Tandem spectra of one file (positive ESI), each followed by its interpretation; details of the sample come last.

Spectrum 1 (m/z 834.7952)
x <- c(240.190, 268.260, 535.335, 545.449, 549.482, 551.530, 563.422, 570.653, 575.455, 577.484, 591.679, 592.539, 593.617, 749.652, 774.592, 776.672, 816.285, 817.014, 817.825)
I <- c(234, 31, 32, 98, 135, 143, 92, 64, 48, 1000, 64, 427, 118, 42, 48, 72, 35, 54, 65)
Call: The ion is C53H104NO5+. This scan alone may not settle the call. Much of the strong signal is not assigned to this ion. RT 28.9 min.

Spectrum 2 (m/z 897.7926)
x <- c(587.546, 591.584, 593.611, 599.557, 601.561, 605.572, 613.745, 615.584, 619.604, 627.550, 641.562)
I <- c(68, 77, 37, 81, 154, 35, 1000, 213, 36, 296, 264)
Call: Best ion formula, uncertain: C56H106NaO6+. Another ion of the same compound would help confirm this. RT 28.9 min.

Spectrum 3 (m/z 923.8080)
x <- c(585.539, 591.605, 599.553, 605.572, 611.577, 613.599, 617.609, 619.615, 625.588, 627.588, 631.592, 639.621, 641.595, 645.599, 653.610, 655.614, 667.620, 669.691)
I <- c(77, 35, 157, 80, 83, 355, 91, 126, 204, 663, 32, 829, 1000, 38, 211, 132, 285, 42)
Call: Best ion formula, uncertain: C58H108NaO6+. Another ion of the same compound would help confirm this. RT 28.9 min.

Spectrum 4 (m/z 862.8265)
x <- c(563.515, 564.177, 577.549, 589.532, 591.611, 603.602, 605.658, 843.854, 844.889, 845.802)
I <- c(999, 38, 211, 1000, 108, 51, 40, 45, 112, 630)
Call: Best ion formula, uncertain: C55H108NO5+. Much of the strong signal is not assigned to this ion. RT 29.0 min.

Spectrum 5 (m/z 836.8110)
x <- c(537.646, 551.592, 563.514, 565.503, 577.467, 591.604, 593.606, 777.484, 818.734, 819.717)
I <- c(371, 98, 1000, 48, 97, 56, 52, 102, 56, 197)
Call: Best ion formula, uncertain: C53H106NO5+. This scan alone may not settle the call. Much of the strong signal is not assigned to this ion. RT 29.0 min.

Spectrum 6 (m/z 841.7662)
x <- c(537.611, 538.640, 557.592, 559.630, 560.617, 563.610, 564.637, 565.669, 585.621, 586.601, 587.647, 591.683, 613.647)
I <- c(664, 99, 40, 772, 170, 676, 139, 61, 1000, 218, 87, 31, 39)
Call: Best ion formula, uncertain: C53H102NaO5+. Another ion of the same compound would help confirm this. RT 29.0 min.

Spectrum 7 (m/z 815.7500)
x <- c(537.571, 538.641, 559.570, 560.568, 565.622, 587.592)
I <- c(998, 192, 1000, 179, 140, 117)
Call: Best ion formula, uncertain: C51H100NaO5+. Another ion of the same compound would help confirm this. RT 29.1 min.

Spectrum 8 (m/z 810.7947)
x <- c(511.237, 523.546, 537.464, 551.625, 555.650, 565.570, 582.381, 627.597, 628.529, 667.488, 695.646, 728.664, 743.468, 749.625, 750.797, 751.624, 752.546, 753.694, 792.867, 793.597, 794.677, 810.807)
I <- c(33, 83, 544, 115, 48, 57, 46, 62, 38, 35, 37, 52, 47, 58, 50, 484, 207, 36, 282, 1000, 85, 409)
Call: Best ion formula, uncertain: C51H104NO5+. This scan alone may not settle the call. Much of the strong signal is not assigned to this ion. RT 29.1 min.

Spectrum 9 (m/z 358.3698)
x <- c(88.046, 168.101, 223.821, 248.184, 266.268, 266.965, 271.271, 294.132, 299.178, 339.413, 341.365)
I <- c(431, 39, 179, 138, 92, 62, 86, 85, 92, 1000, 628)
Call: Best ion formula, uncertain: C22H48NO2+. RT 29.1 min.

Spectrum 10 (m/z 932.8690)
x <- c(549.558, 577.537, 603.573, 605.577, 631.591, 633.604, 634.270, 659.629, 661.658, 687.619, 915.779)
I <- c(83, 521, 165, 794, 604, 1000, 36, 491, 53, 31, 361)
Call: Best ion formula, uncertain: C59H114NO6+. RT 29.1 min.

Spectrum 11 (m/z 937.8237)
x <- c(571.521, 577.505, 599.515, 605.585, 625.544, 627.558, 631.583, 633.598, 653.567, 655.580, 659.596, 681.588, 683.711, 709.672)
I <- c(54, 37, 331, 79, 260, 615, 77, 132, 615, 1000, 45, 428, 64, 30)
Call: The ion is C59H110NaO6+. This scan alone may not settle the call. RT 29.1 min.

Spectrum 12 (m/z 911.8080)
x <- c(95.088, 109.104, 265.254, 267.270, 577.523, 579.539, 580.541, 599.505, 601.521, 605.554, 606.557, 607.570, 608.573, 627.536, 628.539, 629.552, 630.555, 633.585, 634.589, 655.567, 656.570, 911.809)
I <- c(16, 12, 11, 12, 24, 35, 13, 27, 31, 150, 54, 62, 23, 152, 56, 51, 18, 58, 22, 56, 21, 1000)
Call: Likely formula C57H108O6 ([M+Na]+, ion C57H108NaO6+). (p = 0.87). RT 29.1 min.

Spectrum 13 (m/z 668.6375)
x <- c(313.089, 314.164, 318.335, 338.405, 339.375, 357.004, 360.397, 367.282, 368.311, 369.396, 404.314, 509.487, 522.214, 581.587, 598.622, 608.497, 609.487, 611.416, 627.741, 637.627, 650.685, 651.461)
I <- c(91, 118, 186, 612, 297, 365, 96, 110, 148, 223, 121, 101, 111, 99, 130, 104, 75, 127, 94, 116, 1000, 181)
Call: Best ion formula, uncertain: C45H82NO2+. This scan alone may not settle the call. RT 29.2 min.

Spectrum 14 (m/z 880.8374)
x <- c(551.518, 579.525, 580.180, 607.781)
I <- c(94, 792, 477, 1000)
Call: Best ion formula, uncertain: C55H110NO6+. RT 29.2 min.

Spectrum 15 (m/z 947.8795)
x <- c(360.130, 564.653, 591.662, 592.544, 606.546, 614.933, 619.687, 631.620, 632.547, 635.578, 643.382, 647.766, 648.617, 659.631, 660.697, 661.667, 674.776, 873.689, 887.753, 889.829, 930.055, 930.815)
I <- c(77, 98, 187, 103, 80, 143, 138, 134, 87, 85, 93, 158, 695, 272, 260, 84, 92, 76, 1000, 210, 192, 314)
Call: Best ion formula, uncertain: C59H115N2O6+. Another ion of the same compound would help confirm this. RT 29.2 min.

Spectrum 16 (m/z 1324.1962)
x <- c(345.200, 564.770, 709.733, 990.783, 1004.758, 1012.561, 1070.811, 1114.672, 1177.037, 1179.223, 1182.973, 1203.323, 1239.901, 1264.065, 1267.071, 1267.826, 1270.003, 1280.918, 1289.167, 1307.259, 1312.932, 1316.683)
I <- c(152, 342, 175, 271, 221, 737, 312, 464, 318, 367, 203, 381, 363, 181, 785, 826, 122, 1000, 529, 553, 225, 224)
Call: Best ion formula, uncertain: C90H156NaO4+. Another ion of the same compound would help confirm this. Much of the strong signal is not assigned to this ion. RT 29.2 min.

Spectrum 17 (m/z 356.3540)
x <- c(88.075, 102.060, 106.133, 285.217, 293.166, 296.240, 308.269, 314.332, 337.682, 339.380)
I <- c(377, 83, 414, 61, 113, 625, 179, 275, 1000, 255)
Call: Likely formula C22H45NO2 ([M+H]+, ion C22H46NO2+). Much of the strong signal is not assigned to this ion. RT 29.3 min.

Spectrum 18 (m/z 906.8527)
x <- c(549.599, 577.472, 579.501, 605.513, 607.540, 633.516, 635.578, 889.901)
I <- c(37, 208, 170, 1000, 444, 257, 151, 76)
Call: The ion is C57H112NO6+. Much of the strong signal is not assigned to this ion. RT 29.3 min.

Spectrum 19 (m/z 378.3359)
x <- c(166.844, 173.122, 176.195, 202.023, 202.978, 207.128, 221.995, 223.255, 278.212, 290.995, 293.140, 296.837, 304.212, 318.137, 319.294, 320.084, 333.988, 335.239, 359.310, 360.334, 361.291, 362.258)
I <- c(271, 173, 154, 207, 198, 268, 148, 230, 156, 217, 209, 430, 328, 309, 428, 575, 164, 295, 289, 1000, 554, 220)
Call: The ion is C22H45NNaO2+. Another ion of the same compound would help confirm this. Much of the strong signal is not assigned to this ion. RT 29.3 min.

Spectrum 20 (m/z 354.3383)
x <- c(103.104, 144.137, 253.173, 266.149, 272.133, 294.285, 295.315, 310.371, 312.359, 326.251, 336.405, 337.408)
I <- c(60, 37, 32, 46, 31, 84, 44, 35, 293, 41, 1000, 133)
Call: Best ion formula, uncertain: C22H44NO2+. Much of the strong signal is not assigned to this ion. RT 29.3 min.

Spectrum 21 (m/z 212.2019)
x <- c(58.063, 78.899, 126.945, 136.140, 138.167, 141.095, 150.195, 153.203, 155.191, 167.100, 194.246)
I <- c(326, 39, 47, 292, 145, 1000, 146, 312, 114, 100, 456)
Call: Best ion formula, uncertain: C13H26NO+. This scan alone may not settle the call. Much of the strong signal is not assigned to this ion. RT 29.4 min.

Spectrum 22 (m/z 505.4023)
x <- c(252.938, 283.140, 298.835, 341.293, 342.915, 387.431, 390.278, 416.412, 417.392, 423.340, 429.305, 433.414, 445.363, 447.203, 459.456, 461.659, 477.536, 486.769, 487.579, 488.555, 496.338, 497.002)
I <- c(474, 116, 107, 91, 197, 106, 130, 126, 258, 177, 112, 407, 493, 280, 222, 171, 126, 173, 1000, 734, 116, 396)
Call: Best ion formula, uncertain: C30H53N2O4+. This scan alone may not settle the call. Much of the strong signal is not assigned to this ion. RT 29.4 min.

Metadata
Organism or sample type: Homo sapiens
Instrument: LTQ Orbitrap Velos
Sample: strain: HEK293T; material: cells; time: 48 h; treatment: viral protein NSP11 plasmid
Title: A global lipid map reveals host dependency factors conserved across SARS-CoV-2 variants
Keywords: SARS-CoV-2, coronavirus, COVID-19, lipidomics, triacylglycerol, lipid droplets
